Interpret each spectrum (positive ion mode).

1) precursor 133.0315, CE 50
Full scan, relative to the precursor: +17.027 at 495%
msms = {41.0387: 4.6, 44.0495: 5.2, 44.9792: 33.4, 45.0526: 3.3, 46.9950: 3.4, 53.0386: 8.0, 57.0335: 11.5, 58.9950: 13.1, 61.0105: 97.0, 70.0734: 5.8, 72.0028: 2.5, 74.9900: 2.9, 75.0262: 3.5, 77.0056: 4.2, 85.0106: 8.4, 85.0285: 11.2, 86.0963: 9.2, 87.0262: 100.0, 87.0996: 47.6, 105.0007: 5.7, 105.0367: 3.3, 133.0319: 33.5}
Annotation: Ion C5H9O2S+, likely [M+H]+ of C5H8O2S; structure open. Estimated probability 0.73. Elutes at 412 s.
Fragment ions: m/z 133.0319 precursor; m/z 105.0007 C3H5O2S+ loss of C2H4; m/z 87.0262 C4H7S+ loss of CH2O2; m/z 85.0285 C4H5O2+ loss of CH4S; m/z 85.0106 C4H5S+ loss of CH4O2; m/z 77.0056 C2H5OS+ loss of C3H4O; m/z 61.0105 C2H5S+ loss of C3H4O2; m/z 58.9950 C2H3S+ loss of C3H6O2; m/z 57.0335 C3H5O+ loss of C2H4OS; m/z 53.0386 C4H5+ loss of CH4O2S; m/z 44.9792 CHS+ loss of C4H8O2; m/z 41.0387 C3H5+ loss of C2H4O2S
Ranked candidates for C5H8O2S [M+H]+: 3-methylsulfanyloxolan-2-one, CSC1CCOC1=O 0.19; not listed 0.81

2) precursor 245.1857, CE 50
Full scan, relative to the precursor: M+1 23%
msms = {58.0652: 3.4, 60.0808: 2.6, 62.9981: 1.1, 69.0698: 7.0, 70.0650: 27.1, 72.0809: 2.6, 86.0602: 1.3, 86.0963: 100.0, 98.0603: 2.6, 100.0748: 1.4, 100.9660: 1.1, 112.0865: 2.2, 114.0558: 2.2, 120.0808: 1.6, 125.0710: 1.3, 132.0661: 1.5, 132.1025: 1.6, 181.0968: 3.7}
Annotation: [M+H]+ of C12H24N2O3; a weak lead is H-Leu-Ile-OH, CCC(C)C(NC(=O)C(N)CC(C)C)C(=O)O or something close to it. Class: Carboxylic acids and derivatives. Estimated probability 0.57. Elutes at 413 s.
Fragment ions: m/z 86.0963 C5H12N+ loss of C7H13NO3; m/z 70.0650 C4H8N+ loss of C8H17NO3; m/z 69.0698 C5H9+ loss of C7H16N2O3

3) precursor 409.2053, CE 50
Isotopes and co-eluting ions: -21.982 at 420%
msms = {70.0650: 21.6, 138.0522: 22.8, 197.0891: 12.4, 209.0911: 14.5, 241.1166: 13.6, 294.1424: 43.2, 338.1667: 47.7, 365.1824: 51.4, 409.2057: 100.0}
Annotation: Ion C17H30N4NaO6+, likely [M+Na]+ of C17H30N4O6; structure open. Estimated probability 0.90. Elutes at 413 s.
Fragment ions: m/z 409.2057 precursor; m/z 294.1424 C12H21N3NaO4+ loss of C5H9NO2; m/z 209.0911 C10H13N2O3+; m/z 197.0891 C7H14N2NaO3+; m/z 138.0522 C5H9NNaO2+; m/z 70.0650 C4H8N+
Ranked candidates for C17H30N4O6 [M+Na]+: CC(NC(=O)C1CCCN1C(=O)C(NC(=O)C(N)C(C)O)C(C)C)C(=O)O (in silico) 0.19; CC(C)C(NC(=O)C(N)C(C)O)C(=O)N1CCCC1C(=O)N(C)CC(=O)O 0.08; not listed 0.73

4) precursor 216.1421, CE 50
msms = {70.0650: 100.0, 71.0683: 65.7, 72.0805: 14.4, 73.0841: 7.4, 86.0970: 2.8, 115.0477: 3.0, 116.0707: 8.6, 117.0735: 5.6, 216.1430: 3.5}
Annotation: Likely H-Pro-Val-OH, CC(C)C(NC(=O)C1CCCN1)C(=O)O or a close isomer (C10H18N2O3, [M+H]+). What was isolated is the M+1 isotope of that ion. Estimated probability 0.73. Elutes at 413 s.

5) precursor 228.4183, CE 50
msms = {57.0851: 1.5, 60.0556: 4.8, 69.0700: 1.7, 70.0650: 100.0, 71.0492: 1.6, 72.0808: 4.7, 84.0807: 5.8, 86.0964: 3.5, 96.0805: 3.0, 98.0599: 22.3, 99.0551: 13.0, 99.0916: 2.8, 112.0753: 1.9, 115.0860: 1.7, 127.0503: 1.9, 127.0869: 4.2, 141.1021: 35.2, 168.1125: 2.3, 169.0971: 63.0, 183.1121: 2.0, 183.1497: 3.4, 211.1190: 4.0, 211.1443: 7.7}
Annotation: Formula: undetermined. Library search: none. The spectrum may be mixed. Elutes at 414 s.

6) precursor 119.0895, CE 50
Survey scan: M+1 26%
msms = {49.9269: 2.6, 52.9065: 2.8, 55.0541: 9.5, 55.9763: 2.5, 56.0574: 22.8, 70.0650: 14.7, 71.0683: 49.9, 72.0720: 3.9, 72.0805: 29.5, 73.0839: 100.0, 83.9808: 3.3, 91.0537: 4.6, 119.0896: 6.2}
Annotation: The ion is C5H12NO2+. What was isolated is the M+1 isotope of that ion. Elutes at 415 s.

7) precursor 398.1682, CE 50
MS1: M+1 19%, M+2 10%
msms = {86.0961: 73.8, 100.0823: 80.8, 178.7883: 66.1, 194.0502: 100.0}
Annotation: [M+H]+ of C19H22F3N3O3; a weak lead is CCOC(=O)c1cn(CCF)c2c(F)c(N3CCN(C)CC3)c(F)cc2c1=O or something close to it. A better scan would help confirm this. Estimated probability 0.50. Elutes at 415 s.
Fragment ions: m/z 86.0961 C5H12N+
Ranked candidates for C19H22F3N3O3 [M+H]+: CCOC(=O)c1cn(CCF)c2c(F)c(N3CCN(C)CC3)c(F)cc2c1=O 0.31; not listed 0.69

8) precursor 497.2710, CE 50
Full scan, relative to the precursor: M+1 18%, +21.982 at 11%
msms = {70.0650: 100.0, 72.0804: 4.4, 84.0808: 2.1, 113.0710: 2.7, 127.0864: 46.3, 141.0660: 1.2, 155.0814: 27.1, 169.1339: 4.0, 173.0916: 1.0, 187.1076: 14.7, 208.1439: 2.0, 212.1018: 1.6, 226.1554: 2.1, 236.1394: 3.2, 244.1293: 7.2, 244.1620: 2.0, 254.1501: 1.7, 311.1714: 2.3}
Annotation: [M+H]+ of C22H36N6O7; a weak lead is CC(NC(=O)C1CCCN1C(=O)CNC(=O)C(NC(=O)C1CCCN1C(=O)CN)C(C)C)C(=O)O or something close to it. Estimated probability 0.55. Elutes at 415 s.
Fragment ions: m/z 244.1293 C10H18N3O4+; m/z 187.1076 C8H15N2O3+; m/z 155.0814 C7H11N2O2+; m/z 127.0864 C6H11N2O+; m/z 72.0804 C4H10N+; m/z 70.0650 C4H8N+
Ranked candidates for C22H36N6O7 [M+H]+: CC(NC(=O)C1CCCN1C(=O)CNC(=O)C(NC(=O)C1CCCN1C(=O)CN)C(C)C)C(=O)O 0.55; not listed 0.45

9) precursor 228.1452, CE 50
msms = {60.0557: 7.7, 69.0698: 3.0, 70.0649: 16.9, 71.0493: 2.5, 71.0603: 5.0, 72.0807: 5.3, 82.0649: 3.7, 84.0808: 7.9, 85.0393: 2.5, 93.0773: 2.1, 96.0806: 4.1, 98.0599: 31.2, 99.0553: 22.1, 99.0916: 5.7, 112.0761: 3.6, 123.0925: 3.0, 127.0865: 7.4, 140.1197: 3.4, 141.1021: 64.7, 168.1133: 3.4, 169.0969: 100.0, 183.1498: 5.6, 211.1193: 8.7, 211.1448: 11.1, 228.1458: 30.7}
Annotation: Fragments with one fitting formula: 169.0969 C8H13N2O2+, 141.1021 C7H13N2O+, 127.0865 C6H11N2O+, 99.0916 C5H11N2+, 99.0553 C4H7N2O+, 84.0808 C5H10N+, 72.0807 C4H10N+, 71.0603 C3H7N2+, 70.0649 C4H8N+. Often a marker: 70.0649 (proline immonium); isomers are possible. Formula: undetermined. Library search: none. The spectrum may be mixed. Elutes at 415 s.

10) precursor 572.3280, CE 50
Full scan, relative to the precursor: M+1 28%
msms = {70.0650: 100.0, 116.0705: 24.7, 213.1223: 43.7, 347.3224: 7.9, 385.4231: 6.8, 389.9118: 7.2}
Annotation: Fragments with one fitting formula: 116.0705 C5H10NO2+, 70.0650 C4H8N+. Often a marker: 70.0650 (proline immonium); isomers are possible. Formula: undetermined. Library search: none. Elutes at 416 s.

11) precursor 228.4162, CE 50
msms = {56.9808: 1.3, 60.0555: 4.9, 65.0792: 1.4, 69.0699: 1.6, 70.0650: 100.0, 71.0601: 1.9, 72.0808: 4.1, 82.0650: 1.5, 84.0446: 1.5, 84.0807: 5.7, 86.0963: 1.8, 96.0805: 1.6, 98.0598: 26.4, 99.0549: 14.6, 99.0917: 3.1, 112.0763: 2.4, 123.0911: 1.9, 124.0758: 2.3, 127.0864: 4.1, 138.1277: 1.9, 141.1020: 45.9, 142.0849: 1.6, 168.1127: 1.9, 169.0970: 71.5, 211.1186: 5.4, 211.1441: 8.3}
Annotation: Formula: undetermined. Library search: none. The spectrum may be mixed. Elutes at 416 s.

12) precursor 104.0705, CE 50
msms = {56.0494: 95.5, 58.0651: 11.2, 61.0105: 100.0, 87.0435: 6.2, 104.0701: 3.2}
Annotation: Ion C4H10NO2+, likely [M+H]+ of C4H9NO2; structure open. Estimated probability 0.86. Elutes at 416 s.
Fragment ions: m/z 104.0701 precursor; m/z 87.0435 C4H7O2+ loss of NH3; m/z 58.0651 C3H8N+ loss of CH2O2; m/z 56.0494 C3H6N+ loss of CH4O2
Ranked candidates for C4H9NO2 [M+H]+: (3-aminooxetan-3-yl)methanol, NC1(CO)COC1 0.11; not listed 0.89

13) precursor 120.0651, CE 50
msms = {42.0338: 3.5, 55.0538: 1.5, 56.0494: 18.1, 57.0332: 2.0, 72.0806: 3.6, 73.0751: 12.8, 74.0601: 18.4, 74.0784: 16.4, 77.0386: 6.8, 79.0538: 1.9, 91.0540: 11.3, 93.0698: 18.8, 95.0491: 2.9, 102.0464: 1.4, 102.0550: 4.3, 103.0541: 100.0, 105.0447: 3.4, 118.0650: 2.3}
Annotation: The ion is C4H10NO3+. The spectrum may be mixed. Elutes at 417 s.

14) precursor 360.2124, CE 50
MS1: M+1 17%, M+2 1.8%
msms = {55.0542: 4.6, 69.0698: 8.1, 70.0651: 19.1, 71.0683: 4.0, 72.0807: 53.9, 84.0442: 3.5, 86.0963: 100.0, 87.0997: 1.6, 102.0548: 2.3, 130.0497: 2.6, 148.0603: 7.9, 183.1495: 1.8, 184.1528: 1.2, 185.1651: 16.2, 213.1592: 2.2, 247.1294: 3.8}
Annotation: [M+H]+ of C16H29N3O6; a weak lead is Ile-Val-Glu, CCC(C)C(N)C(=O)NC(C(=O)NC(CCC(=O)O)C(=O)O)C(C)C or something close to it. Estimated probability 0.52. Elutes at 417 s.
Fragment ions: m/z 185.1651 C10H21N2O+ loss of C6H9NO5; m/z 148.0603 C5H10NO4+; m/z 86.0963 C5H12N+; m/z 72.0807 C4H10N+; m/z 70.0651 C4H8N+; m/z 69.0698 C5H9+; m/z 55.0542 C4H7+
Ranked candidates for C16H29N3O6 [M+H]+: Ile-Val-Glu, CCC(C)C(N)C(=O)NC(C(=O)NC(CCC(=O)O)C(=O)O)C(C)C 0.42; Leu-Val-Glu, CC(C)CC(N)C(=O)NC(C(=O)NC(CCC(=O)O)C(=O)O)C(C)C 0.06; Val-Ile-Glu, CCC(C)C(NC(=O)C(N)C(C)C)C(=O)NC(CCC(=O)O)C(=O)O 0.04; not listed 0.48

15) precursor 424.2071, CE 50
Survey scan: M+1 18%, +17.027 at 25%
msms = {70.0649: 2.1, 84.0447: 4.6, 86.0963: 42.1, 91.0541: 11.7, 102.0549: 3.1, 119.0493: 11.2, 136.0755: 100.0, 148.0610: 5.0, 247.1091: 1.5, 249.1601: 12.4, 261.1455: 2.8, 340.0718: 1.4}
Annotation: [M+H]+ of C20H29N3O7; a weak lead is Tyr-Ile-Glu, CCC(C)C(NC(=O)C(N)Cc1ccc(O)cc1)C(=O)NC(CCC(=O)O)C(=O)O or something close to it. Estimated probability 0.53. Elutes at 417 s.
Fragment ions: m/z 249.1601 C14H21N2O2+ loss of C6H9NO5; m/z 148.0610 C5H10NO4+; m/z 136.0755 C8H10NO+; m/z 119.0493 C8H7O+; m/z 91.0541 C7H7+; m/z 86.0963 C5H12N+; m/z 84.0447 C4H6NO+
Ranked candidates for C20H29N3O7 [M+H]+: Tyr-Leu-Glu, CC(C)CC(NC(=O)C(N)Cc1ccc(O)cc1)C(=O)NC(CCC(=O)O)C(=O)O 0.30; Tyr-Ile-Glu, CCC(C)C(NC(=O)C(N)Cc1ccc(O)cc1)C(=O)NC(CCC(=O)O)C(=O)O 0.05; Tyr-Glu-Leu, CC(C)CC(NC(=O)C(CCC(=O)O)NC(=O)C(N)Cc1ccc(O)cc1)C(=O)O 0.03; not listed 0.62

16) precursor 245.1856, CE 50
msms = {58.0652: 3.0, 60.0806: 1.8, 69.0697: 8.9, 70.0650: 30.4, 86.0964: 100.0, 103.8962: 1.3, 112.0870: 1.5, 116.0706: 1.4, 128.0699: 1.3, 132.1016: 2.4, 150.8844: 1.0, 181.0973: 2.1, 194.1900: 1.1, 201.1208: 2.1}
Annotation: [M+H]+ of C12H24N2O3; a weak lead is H-Leu-Ile-OH, CCC(C)C(NC(=O)C(N)CC(C)C)C(=O)O or something close to it. Estimated probability 0.57. Elutes at 417 s.
Fragment ions: m/z 86.0964 C5H12N+ loss of C7H13NO3; m/z 70.0650 C4H8N+ loss of C8H17NO3; m/z 69.0697 C5H9+ loss of C7H16N2O3

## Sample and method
Source: Escherichia coli
MS platform: Thermo Orbitrap Exploris 240
Material: culture supernatant
Treatment: untreated growth control
Strain: clinical isolate
Time: 2 h
This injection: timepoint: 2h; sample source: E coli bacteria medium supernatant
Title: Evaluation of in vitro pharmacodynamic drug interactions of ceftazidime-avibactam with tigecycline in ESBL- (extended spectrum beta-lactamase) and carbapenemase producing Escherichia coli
